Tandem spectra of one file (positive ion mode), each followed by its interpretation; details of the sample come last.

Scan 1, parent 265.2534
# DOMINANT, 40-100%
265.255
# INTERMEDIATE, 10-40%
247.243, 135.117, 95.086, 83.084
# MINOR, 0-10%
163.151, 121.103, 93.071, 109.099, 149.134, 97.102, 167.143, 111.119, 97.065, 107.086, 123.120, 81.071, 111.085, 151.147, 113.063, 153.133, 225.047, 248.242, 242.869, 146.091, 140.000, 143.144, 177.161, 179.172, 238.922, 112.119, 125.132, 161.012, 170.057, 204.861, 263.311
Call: Composition C18H33O+; not identified further. Class: Fatty Acyls. Retention 10.7 min.
Peak assignments: 81.071 = C6H9+ | 95.086 = C7H11+ | 97.065 = C6H9O+ | 97.102 = C7H13+ | 107.086 = C8H11+ | 125.132 = C9H17+ | 135.117 = C10H15+ | 143.144 = C9H19O+ | 149.134 = C11H17+ | 167.143 = C11H19O+ (loss of C7H14) | 247.243 = C18H31+ (loss of H2O) | 265.255 = C18H33O+ precursor

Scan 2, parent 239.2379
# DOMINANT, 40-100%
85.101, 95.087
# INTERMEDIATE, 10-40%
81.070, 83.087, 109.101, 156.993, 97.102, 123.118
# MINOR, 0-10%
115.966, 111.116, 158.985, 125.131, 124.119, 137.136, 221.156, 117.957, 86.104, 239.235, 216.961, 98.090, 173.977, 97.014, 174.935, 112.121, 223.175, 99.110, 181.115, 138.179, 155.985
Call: Composition C16H31O+; not identified further. This scan alone may not settle the call. Retention 10.5 min.
Peak assignments: 81.070 = C6H9+ | 85.101 = C6H13+ | 95.087 = C7H11+ | 97.102 = C7H13+ | 109.101 = C8H13+ | 123.118 = C9H15+
Ranked candidates for C16H32O2 [M+H-H2O]+: Palmitic acid, CCCCCCCCCCCCCCCC(=O)O: 0.32 | 2,3-dimethyltetradecanoic acid, CCCCCCCCCCCC(C)C(C)C(=O)O: 0.06 | other: 0.62

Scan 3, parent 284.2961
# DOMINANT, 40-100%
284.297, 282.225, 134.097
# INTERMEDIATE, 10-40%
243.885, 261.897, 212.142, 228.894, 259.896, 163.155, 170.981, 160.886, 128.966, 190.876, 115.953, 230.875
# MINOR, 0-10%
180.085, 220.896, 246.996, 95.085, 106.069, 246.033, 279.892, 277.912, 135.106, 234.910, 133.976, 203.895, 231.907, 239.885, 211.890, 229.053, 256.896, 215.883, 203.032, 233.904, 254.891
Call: Best ion formula, uncertain: C18H38NO+. Retention 10.4 min.

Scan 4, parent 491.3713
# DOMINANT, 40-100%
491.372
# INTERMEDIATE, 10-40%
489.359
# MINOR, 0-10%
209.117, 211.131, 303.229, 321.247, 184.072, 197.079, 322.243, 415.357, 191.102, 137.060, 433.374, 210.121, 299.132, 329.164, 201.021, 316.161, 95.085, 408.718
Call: C28H52NaO5+; most likely C28H52O5 as [M+Na]+. No structure assigned. Retention 10.7 min.

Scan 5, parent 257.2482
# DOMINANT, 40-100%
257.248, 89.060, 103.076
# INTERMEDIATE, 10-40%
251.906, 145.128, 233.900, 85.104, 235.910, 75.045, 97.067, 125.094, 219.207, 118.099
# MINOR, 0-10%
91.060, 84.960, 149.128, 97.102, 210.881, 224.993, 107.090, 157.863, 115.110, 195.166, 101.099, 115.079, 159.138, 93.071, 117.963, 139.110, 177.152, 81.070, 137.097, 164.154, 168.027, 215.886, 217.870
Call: Composition C16H33O2+; not identified further. Retention 10.5 min.

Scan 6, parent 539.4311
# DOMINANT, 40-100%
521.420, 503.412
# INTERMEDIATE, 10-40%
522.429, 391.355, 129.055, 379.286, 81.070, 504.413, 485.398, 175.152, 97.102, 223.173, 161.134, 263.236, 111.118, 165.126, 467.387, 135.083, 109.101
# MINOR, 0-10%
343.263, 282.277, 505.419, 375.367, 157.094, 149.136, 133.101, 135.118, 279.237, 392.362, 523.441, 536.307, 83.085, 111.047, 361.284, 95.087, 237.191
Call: Best ion formula, uncertain: C32H59O6+. Retention 10.6 min.
Peak assignments: 81.070 = C6H9+ | 97.102 = C7H13+ | 109.101 = C8H13+ | 111.118 = C8H15+ | 129.055 = C6H9O3+ | 133.101 = C10H13+ | 135.118 = C10H15+ | 161.134 = C12H17+ | 263.236 = C18H31O+ | 379.286 = C23H39O4+ | 485.398 = C32H53O3+ (loss of 3 H2O) | 503.412 = C32H55O4+ (loss of 2 H2O) | 521.420 = C32H57O5+ (loss of H2O) | 522.429 = C32H58O5+•

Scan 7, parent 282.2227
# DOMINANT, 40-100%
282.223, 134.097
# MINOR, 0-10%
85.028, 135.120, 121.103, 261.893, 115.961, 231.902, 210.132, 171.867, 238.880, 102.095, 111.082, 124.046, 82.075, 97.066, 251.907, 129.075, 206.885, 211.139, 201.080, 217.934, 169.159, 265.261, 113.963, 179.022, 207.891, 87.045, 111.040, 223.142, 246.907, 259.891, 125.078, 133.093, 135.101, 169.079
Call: Best ion formula, uncertain: C20H28N+. Retention 10.5 min.

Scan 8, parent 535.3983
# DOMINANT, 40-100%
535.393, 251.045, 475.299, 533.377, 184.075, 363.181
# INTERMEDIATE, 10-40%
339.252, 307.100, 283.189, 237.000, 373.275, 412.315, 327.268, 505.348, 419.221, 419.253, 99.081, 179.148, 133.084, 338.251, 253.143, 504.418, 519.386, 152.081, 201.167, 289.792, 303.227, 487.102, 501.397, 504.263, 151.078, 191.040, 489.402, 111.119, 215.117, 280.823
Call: By mass alone: 99.081 C6H11O+. No formula scored well. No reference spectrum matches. Retention 10.4 min.

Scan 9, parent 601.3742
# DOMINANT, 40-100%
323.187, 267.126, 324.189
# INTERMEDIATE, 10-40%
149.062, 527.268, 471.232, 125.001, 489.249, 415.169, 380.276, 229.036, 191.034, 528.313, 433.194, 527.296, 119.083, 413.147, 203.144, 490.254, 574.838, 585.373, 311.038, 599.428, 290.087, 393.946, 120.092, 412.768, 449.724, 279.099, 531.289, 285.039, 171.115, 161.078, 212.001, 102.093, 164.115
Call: Best ion formula, uncertain: C35H53O8+. This scan alone may not settle the call. Much of the strong signal is not assigned to this ion. Retention 10.3 min.

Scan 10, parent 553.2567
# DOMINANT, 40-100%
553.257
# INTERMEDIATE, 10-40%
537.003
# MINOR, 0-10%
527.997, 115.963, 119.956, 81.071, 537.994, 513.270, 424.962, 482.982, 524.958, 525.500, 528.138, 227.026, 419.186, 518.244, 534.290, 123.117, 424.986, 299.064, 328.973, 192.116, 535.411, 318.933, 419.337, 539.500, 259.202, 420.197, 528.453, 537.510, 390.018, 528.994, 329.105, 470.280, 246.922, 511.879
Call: By mass alone: 123.117 C9H15+, 81.071 C6H9+. No formula scored well. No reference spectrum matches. Retention 10.3 min.

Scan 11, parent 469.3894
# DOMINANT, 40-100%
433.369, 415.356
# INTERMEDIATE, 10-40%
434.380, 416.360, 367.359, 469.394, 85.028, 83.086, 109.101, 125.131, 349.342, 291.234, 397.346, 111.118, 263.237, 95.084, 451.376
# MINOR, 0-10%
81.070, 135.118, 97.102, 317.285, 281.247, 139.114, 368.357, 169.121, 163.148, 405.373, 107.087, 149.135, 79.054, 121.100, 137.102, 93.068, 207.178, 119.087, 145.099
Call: Best ion formula, uncertain: C28H53O5+. Retention 10.5 min.
Peak assignments: 79.054 = C6H7+ | 81.070 = C6H9+ | 83.086 = C6H11+ | 85.028 = C4H5O2+ | 97.102 = C7H13+ | 107.087 = C8H11+ | 109.101 = C8H13+ | 111.118 = C8H15+ | 119.087 = C9H11+ | 135.118 = C10H15+ | 263.237 = C18H31O+ | 281.247 = C18H33O2+ | 367.359 = C24H47O2+ | 397.346 = C28H45O+ (loss of H8O4) | 405.373 = C27H49O2+ (loss of CH2O2 + H2O) | 433.369 = C28H49O3+ (loss of 2 H2O) | 469.394 = C28H53O5+ precursor

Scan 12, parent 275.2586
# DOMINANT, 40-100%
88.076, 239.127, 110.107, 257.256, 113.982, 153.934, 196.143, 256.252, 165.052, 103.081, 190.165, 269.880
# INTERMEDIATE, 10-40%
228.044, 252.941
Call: Best ion formula, uncertain: C16H35O3+. This scan alone may not settle the call. Retention 10.5 min.

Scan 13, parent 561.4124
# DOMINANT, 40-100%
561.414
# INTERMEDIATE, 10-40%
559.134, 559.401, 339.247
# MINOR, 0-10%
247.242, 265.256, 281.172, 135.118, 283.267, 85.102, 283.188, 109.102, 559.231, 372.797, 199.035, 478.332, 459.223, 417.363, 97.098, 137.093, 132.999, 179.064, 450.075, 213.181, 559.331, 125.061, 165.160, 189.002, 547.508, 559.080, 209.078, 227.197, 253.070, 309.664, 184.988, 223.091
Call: Best ion formula, uncertain: C32H58NaO6+. This ion alone may not settle the call. Retention 10.7 min.

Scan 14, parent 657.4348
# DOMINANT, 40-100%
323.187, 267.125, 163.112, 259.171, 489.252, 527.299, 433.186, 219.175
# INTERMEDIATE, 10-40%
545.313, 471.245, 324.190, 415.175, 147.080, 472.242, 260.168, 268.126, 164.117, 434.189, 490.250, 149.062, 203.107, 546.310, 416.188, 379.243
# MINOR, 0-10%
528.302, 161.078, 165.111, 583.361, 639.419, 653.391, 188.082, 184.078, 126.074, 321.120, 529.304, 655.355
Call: Tentatively CC(C)(C)c1cc(CCC(=O)OCC(CO)(CO)COC(=O)CCc2cc(C(C)(C)C)c(O)c(C(C)(C)C)c2)cc(C(C)(C)C)c1O (C39H60O8, [M+H]+). Retention 10.2 min.
Peak assignments: 163.112 = C11H15O+ | 203.107 = C13H15O2+ | 219.175 = C15H23O+ | 259.171 = C17H23O2+ | 267.125 = C14H19O5+ | 323.187 = C18H27O5+ | 415.175 = C23H27O7+ | 433.186 = C23H29O8+ | 489.252 = C27H37O8+ | 545.313 = C31H45O8+
Ranked candidates for C39H60O8 [M+H]+: CC(C)(C)c1cc(CCC(=O)OCC(CO)(CO)COC(=O)CCc2cc(C(C)(C)C)c(O)c(C(C)(C)C)c2)cc(C(C)(C)C)c1O: 0.58 | CC(C)(C)c1cc(CCC(=O)OCC(C)(COC(=O)CCc2cc(C(C)(C)C)c(O)c(C(C)(C)C)c2)C(O)O)cc(C(C)(C)C)c1O: 0.04 | other: 0.38

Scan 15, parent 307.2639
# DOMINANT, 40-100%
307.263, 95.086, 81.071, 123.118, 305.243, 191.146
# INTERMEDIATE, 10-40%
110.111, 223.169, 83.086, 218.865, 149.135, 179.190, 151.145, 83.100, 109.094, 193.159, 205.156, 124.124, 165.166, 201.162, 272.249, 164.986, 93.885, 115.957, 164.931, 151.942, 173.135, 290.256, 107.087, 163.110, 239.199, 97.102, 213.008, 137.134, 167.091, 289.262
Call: Composition C20H35O2+; not identified further. Retention 10.4 min.

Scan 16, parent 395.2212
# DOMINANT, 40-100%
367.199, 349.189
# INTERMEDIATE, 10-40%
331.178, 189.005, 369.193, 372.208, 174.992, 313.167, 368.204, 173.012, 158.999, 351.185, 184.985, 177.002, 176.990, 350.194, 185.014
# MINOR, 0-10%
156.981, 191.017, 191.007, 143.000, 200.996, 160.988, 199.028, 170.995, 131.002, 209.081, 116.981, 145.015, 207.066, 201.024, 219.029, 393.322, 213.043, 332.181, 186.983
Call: Reads as iron adduct ion (FeC17H38N3O2Na+). Retention 10.5 min.

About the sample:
Organism or sample type: Homo sapiens
Instrument: maXis 4G
Preparation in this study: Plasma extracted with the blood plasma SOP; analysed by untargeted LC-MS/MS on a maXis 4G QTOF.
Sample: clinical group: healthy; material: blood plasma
Data set: Nobel twin study blood plasma
Keywords: blood, serum, twins, NAFLD, Cirrhosis
